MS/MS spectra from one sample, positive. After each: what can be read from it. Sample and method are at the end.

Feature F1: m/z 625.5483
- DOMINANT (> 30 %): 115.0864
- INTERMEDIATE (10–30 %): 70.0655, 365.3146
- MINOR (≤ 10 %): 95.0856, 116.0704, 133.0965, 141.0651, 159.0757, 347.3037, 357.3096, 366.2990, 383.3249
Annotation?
Ion C37H73N2O5+, likely [M+H]+ of C37H72N2O5; structure open. Likely class: Carboxylic acids and derivatives. Eluted at 26.6 min.
Ranked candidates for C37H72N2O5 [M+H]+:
Ornithine-containing lipid, CC(C)CCCCCCCCCCCC(=O)OC(CCCCCCCCCCCC(C)C)CC(=O)NC(CCCN)C(=O)O, p=19%
CCCCCCCCCCCCCCC(CC(=O)NC(CCCN)C(=O)O)OC(=O)CCCCCCCCCCCC(C)C (in silico), p=5%
not listed, p=76%
Assigned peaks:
m/z 70.0655 C4H8N+
m/z 115.0864 C5H11N2O+
m/z 116.0704 C5H10NO2+
m/z 365.3146 C22H41N2O2+
m/z 366.2990 C22H40NO3+
m/z 383.3249 C22H43N2O3+

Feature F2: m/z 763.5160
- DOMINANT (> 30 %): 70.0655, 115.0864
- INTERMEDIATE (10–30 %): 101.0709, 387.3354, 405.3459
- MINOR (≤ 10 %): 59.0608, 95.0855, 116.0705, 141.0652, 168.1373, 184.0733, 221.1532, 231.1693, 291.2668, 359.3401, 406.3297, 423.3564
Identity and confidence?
Low-mass fragments fit 115.0864 C5H11N2O+, 101.0709 C4H9N2O+, 70.0655 C4H8N+, 59.0608 C2H7N2+. Commonly read as 70.0655 (proline immonium), though other structures fit. Eluted at 26.5 min.

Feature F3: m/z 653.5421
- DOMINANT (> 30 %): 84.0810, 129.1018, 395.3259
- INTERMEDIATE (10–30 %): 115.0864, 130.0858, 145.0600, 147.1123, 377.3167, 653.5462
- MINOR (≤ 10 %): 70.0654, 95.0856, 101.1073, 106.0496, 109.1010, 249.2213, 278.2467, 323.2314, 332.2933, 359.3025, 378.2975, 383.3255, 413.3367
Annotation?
Ion C38H73N2O6+, likely [M+H]+ of C38H72N2O6; structure open. Likely class: Carboxylic acids and derivatives. A better scan would help confirm this. Eluted at 26.5 min.
Ranked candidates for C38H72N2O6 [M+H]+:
CC(C)CCCCCCCCCCCC(CC(=O)NC(CCCN)C(=O)O)OC(=O)CC(=O)CCCCCCCCCCC(C)C (in silico), p=12%
not listed, p=88%
Assigned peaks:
m/z 70.0654 C4H8N+
m/z 84.0810 C5H10N+
m/z 95.0856 C7H11+
m/z 101.1073 C5H13N2+
m/z 106.0496 C3H8NO3+
m/z 115.0864 C5H11N2O+
m/z 129.1018 C6H13N2O+
m/z 130.0858 C6H12NO2+
m/z 145.0600 C5H9N2O3+
m/z 147.1123 C6H15N2O2+
m/z 249.2213 C17H29O+
m/z 323.2314 C18H31N2O3+
m/z 332.2933 C22H38NO+
m/z 377.3167 C23H41N2O2+
m/z 383.3255 C22H43N2O3+
m/z 395.3259 C23H43N2O3+
m/z 413.3367 C23H45N2O4+
m/z 653.5462 C38H73N2O6+ precursor

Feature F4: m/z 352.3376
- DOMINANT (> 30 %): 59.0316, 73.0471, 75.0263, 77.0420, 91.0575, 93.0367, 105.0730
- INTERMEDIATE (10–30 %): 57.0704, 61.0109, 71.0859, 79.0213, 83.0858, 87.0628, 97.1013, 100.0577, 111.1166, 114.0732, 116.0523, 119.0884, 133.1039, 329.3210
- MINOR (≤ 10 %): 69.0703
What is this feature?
Low-mass fragments fit 111.1166 C8H15+, 97.1013 C7H13+, 83.0858 C6H11+, 71.0859 C5H11+, 69.0703 C5H9+, 57.0704 C4H9+. Eluted at 26.5 min.

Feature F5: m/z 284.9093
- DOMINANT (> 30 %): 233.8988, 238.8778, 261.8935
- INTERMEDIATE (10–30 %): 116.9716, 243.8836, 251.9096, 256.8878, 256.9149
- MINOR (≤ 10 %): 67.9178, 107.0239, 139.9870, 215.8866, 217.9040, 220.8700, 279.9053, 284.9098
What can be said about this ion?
Likely inorganic or metal-containing ion. Eluted at 26.6 min.

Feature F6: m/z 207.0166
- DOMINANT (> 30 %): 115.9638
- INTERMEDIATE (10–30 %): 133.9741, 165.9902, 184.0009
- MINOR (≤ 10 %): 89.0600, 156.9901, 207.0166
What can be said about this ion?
Likely inorganic or metal-containing ion. Eluted at 26.6 min.

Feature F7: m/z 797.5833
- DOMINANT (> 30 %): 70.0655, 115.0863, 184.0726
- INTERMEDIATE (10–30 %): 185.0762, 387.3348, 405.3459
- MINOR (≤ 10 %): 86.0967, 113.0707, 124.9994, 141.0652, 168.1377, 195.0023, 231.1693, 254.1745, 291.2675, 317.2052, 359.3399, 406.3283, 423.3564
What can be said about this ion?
Low-mass fragments fit 115.0863 C5H11N2O+, 86.0967 C5H12N+, 70.0655 C4H8N+. Commonly read as 70.0655 (proline immonium), though other structures fit. Eluted at 26.6 min.

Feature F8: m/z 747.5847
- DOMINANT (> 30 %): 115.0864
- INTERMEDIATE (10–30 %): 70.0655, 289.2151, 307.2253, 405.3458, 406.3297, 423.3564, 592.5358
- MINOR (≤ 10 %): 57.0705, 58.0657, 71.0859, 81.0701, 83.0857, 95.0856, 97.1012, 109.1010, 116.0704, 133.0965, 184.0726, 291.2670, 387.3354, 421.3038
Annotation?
Tentative composition C44H79N2O7+. Eluted at 26.5 min.
Assigned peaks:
m/z 58.0657 C3H8N+
m/z 70.0655 C4H8N+
m/z 81.0701 C6H9+
m/z 83.0857 C6H11+
m/z 95.0856 C7H11+
m/z 109.1010 C8H13+
m/z 115.0864 C5H11N2O+
m/z 116.0704 C5H10NO2+
m/z 133.0965 C5H13N2O2+
m/z 289.2151 C19H29O2+
m/z 291.2670 C20H35O+
m/z 307.2253 C19H31O3+
m/z 387.3354 C25H43N2O+
m/z 405.3458 C25H45N2O2+
m/z 406.3297 C25H44NO3+
m/z 421.3038 C24H41N2O4+
m/z 423.3564 C25H47N2O3+

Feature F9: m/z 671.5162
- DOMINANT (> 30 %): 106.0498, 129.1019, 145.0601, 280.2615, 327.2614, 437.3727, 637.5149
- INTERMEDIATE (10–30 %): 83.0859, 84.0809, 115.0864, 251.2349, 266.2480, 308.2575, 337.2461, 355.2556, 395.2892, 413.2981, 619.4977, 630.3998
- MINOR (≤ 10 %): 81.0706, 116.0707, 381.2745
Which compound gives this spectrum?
Tentative composition C37H71N2O8+. This ion alone may not settle the call. Eluted at 26.6 min.
Assigned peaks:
m/z 81.0706 C6H9+
m/z 83.0859 C6H11+
m/z 84.0809 C5H10N+
m/z 106.0498 C3H8NO3+
m/z 115.0864 C5H11N2O+
m/z 116.0707 C5H10NO2+
m/z 129.1019 C6H13N2O+
m/z 145.0601 C5H9N2O3+
m/z 266.2480 C17H32NO+
m/z 308.2575 C19H34NO2+
m/z 381.2745 C21H37N2O4+
m/z 395.2892 C22H39N2O4+
m/z 437.3727 C26H49N2O3+

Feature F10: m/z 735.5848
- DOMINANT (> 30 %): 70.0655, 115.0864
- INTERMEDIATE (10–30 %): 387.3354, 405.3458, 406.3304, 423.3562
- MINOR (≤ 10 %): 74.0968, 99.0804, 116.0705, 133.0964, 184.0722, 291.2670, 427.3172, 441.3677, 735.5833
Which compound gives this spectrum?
Ion C43H79N2O7+, likely [M+H]+ of C43H78N2O7; structure open. Likely class: Carboxylic acids and derivatives. Eluted at 26.6 min.
Assigned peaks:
m/z 70.0655 C4H8N+
m/z 115.0864 C5H11N2O+
m/z 116.0705 C5H10NO2+
m/z 387.3354 C25H43N2O+
m/z 405.3458 C25H45N2O2+
m/z 406.3304 C25H44NO3+
m/z 423.3562 C25H47N2O3+
m/z 735.5833 C43H79N2O7+ precursor

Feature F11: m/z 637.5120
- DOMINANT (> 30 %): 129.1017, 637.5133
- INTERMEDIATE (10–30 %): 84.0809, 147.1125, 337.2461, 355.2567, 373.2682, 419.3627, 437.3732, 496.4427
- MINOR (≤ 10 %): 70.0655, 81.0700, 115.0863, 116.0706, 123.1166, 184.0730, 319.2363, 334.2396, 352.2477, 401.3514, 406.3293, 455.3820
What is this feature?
Ion C37H69N2O6+, likely [M+H]+ of C37H68N2O6; structure open. Eluted at 26.6 min.
Assigned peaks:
m/z 70.0655 C4H8N+
m/z 81.0700 C6H9+
m/z 84.0809 C5H10N+
m/z 115.0863 C5H11N2O+
m/z 116.0706 C5H10NO2+
m/z 123.1166 C9H15+
m/z 129.1017 C6H13N2O+
m/z 147.1125 C6H15N2O2+
m/z 319.2363 C19H31N2O2+
m/z 352.2477 C20H34NO4+
m/z 373.2682 C19H37N2O5+
m/z 401.3514 C26H45N2O+
m/z 406.3293 C25H44NO3+
m/z 419.3627 C26H47N2O2+
m/z 437.3732 C26H49N2O3+
m/z 455.3820 C26H51N2O4+ (loss of C11H18O2)
m/z 637.5133 C37H69N2O6+ precursor

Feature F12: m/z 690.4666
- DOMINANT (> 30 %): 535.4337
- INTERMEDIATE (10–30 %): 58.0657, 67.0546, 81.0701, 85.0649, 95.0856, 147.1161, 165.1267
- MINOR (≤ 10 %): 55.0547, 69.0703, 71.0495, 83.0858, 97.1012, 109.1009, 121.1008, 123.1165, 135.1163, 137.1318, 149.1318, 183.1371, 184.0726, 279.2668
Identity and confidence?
Ion C36H69NO9P+, likely [M+H]+ of C36H68NO9P; structure open. Likely class: Glycerophospholipids. Eluted at 26.5 min.
Assigned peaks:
m/z 58.0657 C3H8N+
m/z 67.0546 C5H7+
m/z 69.0703 C5H9+
m/z 71.0495 C4H7O+
m/z 81.0701 C6H9+
m/z 83.0858 C6H11+
m/z 85.0649 C5H9O+
m/z 95.0856 C7H11+
m/z 97.1012 C7H13+
m/z 109.1009 C8H13+
m/z 121.1008 C9H13+
m/z 123.1165 C9H15+
m/z 135.1163 C10H15+
m/z 137.1318 C10H17+
m/z 147.1161 C11H15+
m/z 149.1318 C11H17+
m/z 165.1267 C11H17O+
m/z 183.1371 C11H19O2+
m/z 184.0726 C5H15NO4P+
m/z 279.2668 C19H35O+
m/z 535.4337 C33H59O5+ (loss of C3H10NO4P)

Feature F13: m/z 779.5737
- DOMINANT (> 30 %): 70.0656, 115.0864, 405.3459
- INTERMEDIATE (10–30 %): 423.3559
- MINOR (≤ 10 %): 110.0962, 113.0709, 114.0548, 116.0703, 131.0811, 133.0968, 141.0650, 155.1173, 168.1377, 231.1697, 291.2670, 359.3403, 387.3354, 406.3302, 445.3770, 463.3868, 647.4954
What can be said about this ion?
Low-mass fragments fit 115.0864 C5H11N2O+, 113.0709 C5H9N2O+, 70.0656 C4H8N+. Commonly read as 70.0656 (proline immonium), though other structures fit. Eluted at 26.5 min.

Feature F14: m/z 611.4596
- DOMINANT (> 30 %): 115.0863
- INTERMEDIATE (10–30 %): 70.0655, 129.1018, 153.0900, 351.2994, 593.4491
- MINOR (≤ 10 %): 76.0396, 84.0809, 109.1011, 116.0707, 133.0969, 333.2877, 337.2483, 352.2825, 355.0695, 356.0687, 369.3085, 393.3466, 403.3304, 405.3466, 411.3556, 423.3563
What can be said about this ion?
Ion C34H63N2O7+, likely [M+H]+ of C34H62N2O7; structure open. Likely class: Carboxylic acids and derivatives. A better scan would help confirm this. Eluted at 26.5 min.
Ranked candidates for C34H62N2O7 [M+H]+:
CCCCCC=CCCCCCCCC(=O)OC(CCCCCC)CCCCCCC(=O)NCC(=O)NC(CO)C(=O)O, p=9%
CC(C)CCCCCCCC=CCCC(=O)OC(CCCCCCCCC(C)C)CC(=O)NCC(=O)NC(CO)C(=O)O (in silico), p=3%
not listed, p=88%
Assigned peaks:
m/z 70.0655 C4H8N+
m/z 84.0809 C5H10N+
m/z 109.1011 C8H13+
m/z 115.0863 C5H11N2O+
m/z 116.0707 C5H10NO2+
m/z 129.1018 C6H13N2O+
m/z 153.0900 C9H13O2+
m/z 351.2994 C21H39N2O2+
m/z 593.4491 C34H61N2O6+ (loss of H2O)

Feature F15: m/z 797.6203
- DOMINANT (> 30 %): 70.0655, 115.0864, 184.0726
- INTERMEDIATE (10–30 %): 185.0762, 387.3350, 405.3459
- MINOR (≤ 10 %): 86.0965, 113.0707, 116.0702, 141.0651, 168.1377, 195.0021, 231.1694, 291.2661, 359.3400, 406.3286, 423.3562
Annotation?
Low-mass fragments fit 115.0864 C5H11N2O+, 70.0655 C4H8N+. Commonly read as 70.0655 (proline immonium), though other structures fit. Eluted at 26.6 min.

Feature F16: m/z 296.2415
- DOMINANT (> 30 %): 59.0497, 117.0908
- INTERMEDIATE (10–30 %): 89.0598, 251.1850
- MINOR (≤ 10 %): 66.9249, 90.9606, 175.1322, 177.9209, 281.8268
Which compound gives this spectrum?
Ion C14H34NO5+, likely [M+NH4]+ of C14H30O5; structure open. Eluted at 26.6 min.
Ranked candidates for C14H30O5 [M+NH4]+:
CCOCC(C)OCC(C)OCC(C)OCC(C)O, p=27%
2-[2-[2-(2-ethoxypropoxy)propoxy]propoxy]propan-1-ol, CCOC(C)COC(C)COC(C)COC(C)CO, p=8%
CCOCCCOCCCOCCCOCCCO (in silico), p=3%
not listed, p=62%
Assigned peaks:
m/z 59.0497 C3H7O+
m/z 89.0598 C4H9O2+
m/z 117.0908 C6H13O2+ (loss of C8H21NO3)
m/z 251.1850 C12H27O5+ (loss of C2H7N)

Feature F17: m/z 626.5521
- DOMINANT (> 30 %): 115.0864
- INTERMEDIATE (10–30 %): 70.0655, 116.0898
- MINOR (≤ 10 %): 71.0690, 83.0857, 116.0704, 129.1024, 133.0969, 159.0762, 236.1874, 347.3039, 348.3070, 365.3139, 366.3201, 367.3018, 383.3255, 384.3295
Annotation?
[M+H]+ of C37H72N2O5; a weak lead is CCCCCCCCCCCCCCCC(=O)OC(CCCCCCCCCCCCC)CC(=O)NC(CCCN)C(=O)O or something close to it. Likely class: Carboxylic acids and derivatives. What was isolated is the M+1 isotope of that ion. Eluted at 26.6 min.

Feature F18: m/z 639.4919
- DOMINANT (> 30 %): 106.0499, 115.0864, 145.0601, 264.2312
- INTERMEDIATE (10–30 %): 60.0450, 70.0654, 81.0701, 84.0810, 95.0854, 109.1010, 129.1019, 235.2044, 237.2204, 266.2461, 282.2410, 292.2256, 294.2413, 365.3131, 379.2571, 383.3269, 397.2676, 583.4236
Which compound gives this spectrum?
Ion C36H67N2O7+, likely [M+H]+ of C36H66N2O7; structure open. Likely class: Carboxylic acids and derivatives. Eluted at 26.6 min.
Ranked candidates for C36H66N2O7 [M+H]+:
CC(C)CCCCCCCC=CCCC(=O)OC(CCCCCCCCCCC(C)C)CC(=O)NCC(=O)NC(CO)C(=O)O, p=19%
CCCCCC=CCCCCCCCC(=O)OC(CCCCCCCC)CCCCCCC(=O)NCC(=O)NC(CO)C(=O)O, p=12%
not listed, p=69%
Assigned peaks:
m/z 60.0450 C2H6NO+
m/z 70.0654 C4H8N+
m/z 81.0701 C6H9+
m/z 84.0810 C5H10N+
m/z 95.0854 C7H11+
m/z 106.0499 C3H8NO3+
m/z 109.1010 C8H13+
m/z 115.0864 C5H11N2O+
m/z 129.1019 C6H13N2O+
m/z 145.0601 C5H9N2O3+
m/z 235.2044 C16H27O+
m/z 237.2204 C16H29O+
m/z 264.2312 C17H30NO+
m/z 292.2256 C18H30NO2+
m/z 294.2413 C18H32NO2+
m/z 379.2571 C21H35N2O4+
m/z 383.3269 C22H43N2O3+
m/z 397.2676 C21H37N2O5+

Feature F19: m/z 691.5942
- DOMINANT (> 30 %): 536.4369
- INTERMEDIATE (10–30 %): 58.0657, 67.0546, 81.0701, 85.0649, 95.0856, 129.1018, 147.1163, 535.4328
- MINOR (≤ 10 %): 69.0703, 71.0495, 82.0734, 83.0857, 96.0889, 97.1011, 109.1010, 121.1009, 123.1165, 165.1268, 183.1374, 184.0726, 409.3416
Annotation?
Composition C42H79N2O5+; not identified further. A better scan would help confirm this. Eluted at 26.5 min.
Assigned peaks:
m/z 58.0657 C3H8N+
m/z 67.0546 C5H7+
m/z 69.0703 C5H9+
m/z 71.0495 C4H7O+
m/z 81.0701 C6H9+
m/z 83.0857 C6H11+
m/z 85.0649 C5H9O+
m/z 95.0856 C7H11+
m/z 97.1011 C7H13+
m/z 109.1010 C8H13+
m/z 121.1009 C9H13+
m/z 123.1165 C9H15+
m/z 129.1018 C6H13N2O+
m/z 147.1163 C11H15+
m/z 165.1268 C11H17O+
m/z 183.1374 C11H19O2+
m/z 409.3416 C24H45N2O3+
m/z 535.4328 C33H59O5+ (loss of C9H20N2)

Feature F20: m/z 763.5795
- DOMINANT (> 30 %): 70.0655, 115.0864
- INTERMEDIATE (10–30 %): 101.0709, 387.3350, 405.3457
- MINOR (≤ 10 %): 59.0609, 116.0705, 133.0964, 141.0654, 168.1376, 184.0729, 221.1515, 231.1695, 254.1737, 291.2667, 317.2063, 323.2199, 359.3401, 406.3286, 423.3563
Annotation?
Low-mass fragments fit 115.0864 C5H11N2O+, 101.0709 C4H9N2O+, 70.0655 C4H8N+, 59.0609 C2H7N2+. Commonly read as 70.0655 (proline immonium), though other structures fit. Eluted at 26.5 min.

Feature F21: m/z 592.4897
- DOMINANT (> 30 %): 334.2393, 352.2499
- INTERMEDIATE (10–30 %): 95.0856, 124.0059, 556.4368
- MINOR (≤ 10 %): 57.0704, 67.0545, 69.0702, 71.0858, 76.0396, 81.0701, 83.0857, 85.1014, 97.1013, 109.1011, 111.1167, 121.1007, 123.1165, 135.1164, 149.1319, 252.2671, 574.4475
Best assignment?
Low-mass fragments fit 109.1011 C8H13+, 97.1013 C7H13+, 95.0856 C7H11+, 83.0857 C6H11+, 81.0701 C6H9+, 71.0858 C5H11+, 69.0702 C5H9+, 67.0545 C5H7+, 57.0704 C4H9+. Eluted at 26.5 min.

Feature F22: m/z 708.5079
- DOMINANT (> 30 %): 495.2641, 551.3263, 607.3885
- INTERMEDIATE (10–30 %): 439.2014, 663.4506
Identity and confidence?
Candidate ion formulas, none certain: C44H71NO4P+, score 0.09. Neutral losses: C2H7N to 663.4506. Eluted at 26.5 min.

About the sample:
Organism: Postechiella marina
Acquired on: Q Exactive Plus
Preparation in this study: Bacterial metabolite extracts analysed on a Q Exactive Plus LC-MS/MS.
Setting: Wadden Sea isolate
Material: bacterial metabolite extract
Project: microbeMASST submission MPI Bremen
